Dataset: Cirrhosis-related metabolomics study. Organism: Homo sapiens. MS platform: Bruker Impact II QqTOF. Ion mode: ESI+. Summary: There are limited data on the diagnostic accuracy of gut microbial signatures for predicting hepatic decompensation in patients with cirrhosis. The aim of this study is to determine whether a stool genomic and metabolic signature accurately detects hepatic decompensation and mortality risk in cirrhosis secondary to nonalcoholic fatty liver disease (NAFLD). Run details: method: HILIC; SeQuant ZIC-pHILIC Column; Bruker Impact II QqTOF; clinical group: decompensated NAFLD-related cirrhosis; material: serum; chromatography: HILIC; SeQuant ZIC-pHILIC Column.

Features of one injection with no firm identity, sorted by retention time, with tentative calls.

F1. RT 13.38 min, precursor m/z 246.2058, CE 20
strong (>30%): 88.0753 [C4H10NO+] 246.2054 [precursor]
medium (5-30%): 70.0646 [C4H8N+] 106.0864 [C4H12NO2+] 228.1946 [C13H26NO2+ loss of H2O]
Call: Likely formula C13H27NO3 ([M+H]+, ion C13H28NO3+). Likely class: Fatty Acyls. Estimated probability 0.87.

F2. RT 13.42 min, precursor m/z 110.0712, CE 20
strong (>30%): 82.0535 83.0603 [C4H7N2+ loss of HCN]
Call: Likely formula C5H7N3 ([M+H]+, ion C5H8N3+). A better scan would help confirm this. Estimated probability 0.91.

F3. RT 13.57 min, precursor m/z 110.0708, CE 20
strong (>30%): 82.0528 83.0600 [C4H7N2+ loss of HCN] 110.0710 [precursor]
Call: Likely formula C5H7N3 ([M+H]+, ion C5H8N3+). A better scan would help confirm this. Estimated probability 0.79.

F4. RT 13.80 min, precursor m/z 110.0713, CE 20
strong (>30%): 82.0518 83.0600 [C4H7N2+ loss of HCN]
Call: Likely formula C5H7N3 ([M+H]+, ion C5H8N3+). A better scan would help confirm this. Estimated probability 0.81.

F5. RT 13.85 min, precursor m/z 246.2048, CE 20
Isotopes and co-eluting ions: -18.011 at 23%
strong (>30%): 70.0656 [C4H8N+] 88.0759 [C4H10NO+] 246.2057 [precursor]
Call: The ion is C13H28NO3+. A better scan would help confirm this. Estimated probability 0.93.
Candidates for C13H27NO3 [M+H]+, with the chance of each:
N,N-bis(2-hydroxyethyl)nonanamide, CCCCCCCCC(=O)N(CCO)CCO, p=10%
not listed, p=90%

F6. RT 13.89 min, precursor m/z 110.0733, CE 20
strong (>30%): 82.0521 83.0603 [C4H7N2+ loss of HCN]
Call: Best ion formula, uncertain: C5H8N3+. Estimated probability 0.69.

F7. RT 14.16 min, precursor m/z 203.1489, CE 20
strong (>30%): 70.0659 [C4H8N+] 71.0602 [C3H7N2+] 116.0718 [C5H10NO2+ loss of C3H9N3]
Call: Likely formula C8H18N4O2 ([M+H]+, ion C8H19N4O2+). Likely class: Carboxylic acids and derivatives. Estimated probability 0.93.
Candidates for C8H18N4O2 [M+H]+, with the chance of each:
Symmetric dimethylarginine, CN=C(NC)NCCCC(N)C(=O)O, p=26%
C[N+](C)=C(N)NCCCC(N)C(=O)[O-], p=6%
not listed, p=68%

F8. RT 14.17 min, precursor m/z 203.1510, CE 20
strong (>30%): 70.0654 [C4H8N+] 116.0713 [C5H10NO2+ loss of C3H9N3]
Call: The ion is C8H19N4O2+. Likely class: Carboxylic acids and derivatives. Estimated probability 1.00.
Candidates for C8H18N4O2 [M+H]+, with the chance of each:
Arginine ethyl ester, CCOC(=O)C(N)CCCNC(=N)N, p=14%
Symmetric dimethylarginine, CN=C(NC)NCCCC(N)C(=O)O, p=10%
N,N-dimethylarginine, [H]N=C(NCCCC(N)C(=O)O)N(C)C, p=8%
not listed, p=68%
